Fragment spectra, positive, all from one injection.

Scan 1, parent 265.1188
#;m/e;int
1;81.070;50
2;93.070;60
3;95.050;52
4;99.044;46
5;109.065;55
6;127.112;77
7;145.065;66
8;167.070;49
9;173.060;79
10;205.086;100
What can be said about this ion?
Best ion formula, uncertain: C13H17N2O4+. This scan alone may not settle the call. Elutes at 4.4 min.

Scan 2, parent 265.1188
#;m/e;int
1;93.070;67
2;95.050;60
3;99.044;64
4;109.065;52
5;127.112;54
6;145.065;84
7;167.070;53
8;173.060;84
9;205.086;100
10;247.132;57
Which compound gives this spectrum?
Assigned ions: 205.086 C12H13O3+, 173.060 C11H9O2+, 145.065 C10H9O+, 99.044 C5H7O2+, 95.050 C6H7O+, 93.070 C7H9+. Best ion formula, uncertain: C13H17N2O4+. Elutes at 4.5 min.

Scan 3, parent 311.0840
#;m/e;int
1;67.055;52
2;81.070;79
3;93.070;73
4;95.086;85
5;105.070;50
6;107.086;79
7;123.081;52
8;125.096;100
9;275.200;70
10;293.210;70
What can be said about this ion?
Tentatively Sulfadimethoxine, COc1cc(NS(=O)(=O)c2ccc(N)cc2)nc(OC)n1 or a related isomer (C12H14N4O4S, [M+H]+). This scan alone may not settle the call. Elutes at 4.5 min.
Chance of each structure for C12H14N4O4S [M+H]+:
0.20 Sulfadimethoxine, COc1cc(NS(=O)(=O)c2ccc(N)cc2)nc(OC)n1
0.06 Sulfadoxine, COc1ncnc(NS(=O)(=O)c2ccc(N)cc2)c1OC
0.74 other

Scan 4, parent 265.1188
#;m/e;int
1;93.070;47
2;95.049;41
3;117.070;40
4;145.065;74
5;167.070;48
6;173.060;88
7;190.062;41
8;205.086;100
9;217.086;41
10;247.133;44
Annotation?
Best ion formula, uncertain: C13H17N2O4+. This scan alone may not settle the call. Elutes at 4.5 min.

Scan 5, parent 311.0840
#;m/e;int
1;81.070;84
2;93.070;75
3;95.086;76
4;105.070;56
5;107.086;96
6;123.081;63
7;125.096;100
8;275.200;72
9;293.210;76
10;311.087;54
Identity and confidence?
Small ions: 107.086 C8H11+, 95.086 C7H11+, 81.070 C6H9+. Candidate ion formulas, none certain: C18H16O3P+ (score 0.36, explains 89%); C19H16ClO2+ (score 0.35, explains 89%). Elutes at 4.5 min.

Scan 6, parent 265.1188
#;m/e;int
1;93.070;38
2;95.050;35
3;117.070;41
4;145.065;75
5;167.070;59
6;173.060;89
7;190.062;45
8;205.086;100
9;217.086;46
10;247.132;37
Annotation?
Best ion formula, uncertain: C13H17N2O4+. This scan alone may not settle the call. Elutes at 4.5 min.

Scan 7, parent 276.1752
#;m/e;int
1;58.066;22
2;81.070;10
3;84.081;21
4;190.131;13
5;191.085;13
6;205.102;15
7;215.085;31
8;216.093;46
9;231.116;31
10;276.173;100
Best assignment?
Fragment formulas: 231.116 C18H15+, 58.066 C3H8N+. Likely cyclobenzaprine, CN(C)CCC=C1c2ccccc2C=Cc2ccccc21 or a close isomer (C20H21N, [M+H]+). Elutes at 4.5 min.
Chance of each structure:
0.36 cyclobenzaprine, CN(C)CCC=C1c2ccccc2C=Cc2ccccc21 as [M+H]+
0.05 CN(C)CCC=C1C=c2ccccc2=Cc2ccccc21 as [M+H]+
0.04 CN(C)CCC=c1cccc2c1=Cc1ccccc1C=C2 as [M+H]+
0.04 CN(C)CCCC1(O)C=c2ccccc2=Cc2ccccc21 as [M+H-H2O]+
0.51 other

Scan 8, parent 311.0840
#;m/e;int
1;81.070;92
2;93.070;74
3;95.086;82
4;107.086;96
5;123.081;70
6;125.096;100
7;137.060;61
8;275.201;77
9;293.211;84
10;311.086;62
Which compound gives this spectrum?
Small ions: 107.086 C8H11+, 95.086 C7H11+, 81.070 C6H9+. Candidate ion formulas, none certain: C19H16ClO2+ (score 0.36, explains 84%); C18H16O3P+ (score 0.34, explains 84%). Elutes at 4.5 min.

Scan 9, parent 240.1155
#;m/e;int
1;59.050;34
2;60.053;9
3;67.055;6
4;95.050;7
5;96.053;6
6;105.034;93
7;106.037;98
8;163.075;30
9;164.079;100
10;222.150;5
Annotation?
Small ions: 95.050 C6H7O+, 67.055 C5H7+, 59.050 C3H7O+. Elutes at 4.5 min.

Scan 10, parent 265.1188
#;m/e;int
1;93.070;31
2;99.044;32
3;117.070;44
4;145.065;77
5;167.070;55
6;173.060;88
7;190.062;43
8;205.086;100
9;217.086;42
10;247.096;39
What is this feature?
Best ion formula, uncertain: C13H17N2O4+. This scan alone may not settle the call. Elutes at 4.5 min.

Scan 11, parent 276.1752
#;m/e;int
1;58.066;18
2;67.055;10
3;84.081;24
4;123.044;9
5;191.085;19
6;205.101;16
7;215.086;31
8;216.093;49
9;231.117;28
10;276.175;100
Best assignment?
Mass differences fit C2H7N to 231.117. Assigned ions: 231.117 C18H15+, 84.081 C5H10N+. Tentatively cyclobenzaprine, CN(C)CCC=C1c2ccccc2C=Cc2ccccc21 (C20H21N, [M+H]+). Class: Dibenzocycloheptenes. Elutes at 4.5 min.
Chance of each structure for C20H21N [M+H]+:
0.64 cyclobenzaprine, CN(C)CCC=C1c2ccccc2C=Cc2ccccc21
0.36 other

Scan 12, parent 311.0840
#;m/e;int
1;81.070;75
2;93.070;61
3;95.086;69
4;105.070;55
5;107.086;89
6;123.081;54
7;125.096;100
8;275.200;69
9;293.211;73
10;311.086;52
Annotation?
Small ions: 107.086 C8H11+, 95.086 C7H11+, 81.070 C6H9+. Candidate ion formulas, none certain: C19H16ClO2+ (score 0.36, explains 84%); C18H16O3P+ (score 0.31, explains 84%). Elutes at 4.5 min.

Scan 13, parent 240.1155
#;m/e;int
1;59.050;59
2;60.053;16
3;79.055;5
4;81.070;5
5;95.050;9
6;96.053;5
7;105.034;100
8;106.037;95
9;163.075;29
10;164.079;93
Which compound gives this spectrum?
Small ions: 81.070 C6H9+, 59.050 C3H7O+. Elutes at 4.5 min.

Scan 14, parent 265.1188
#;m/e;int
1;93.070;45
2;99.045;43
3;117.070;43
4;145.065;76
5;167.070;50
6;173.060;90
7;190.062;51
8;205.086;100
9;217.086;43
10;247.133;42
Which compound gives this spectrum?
Main product ions: 205.086 C12H13O3+, 173.060 C11H9O2+, 167.070 C9H11O3+, 145.065 C10H9O+. Best ion formula, uncertain: C13H17N2O4+. Elutes at 4.5 min.

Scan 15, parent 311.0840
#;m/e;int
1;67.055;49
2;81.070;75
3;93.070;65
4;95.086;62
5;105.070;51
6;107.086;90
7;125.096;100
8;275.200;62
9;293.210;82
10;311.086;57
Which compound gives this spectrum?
Small ions: 107.086 C8H11+, 93.070 C7H9+, 81.070 C6H9+. Elutes at 4.5 min.

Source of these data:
Source given for the study: chemicals
Instrument: Q Exactive Plus
Material: cyclobenzaprine
Setting: Metal surface
Dose: 0.0005 uM
Time: 45 min
Title: Swabbing Project Massive Documents data
MassIVE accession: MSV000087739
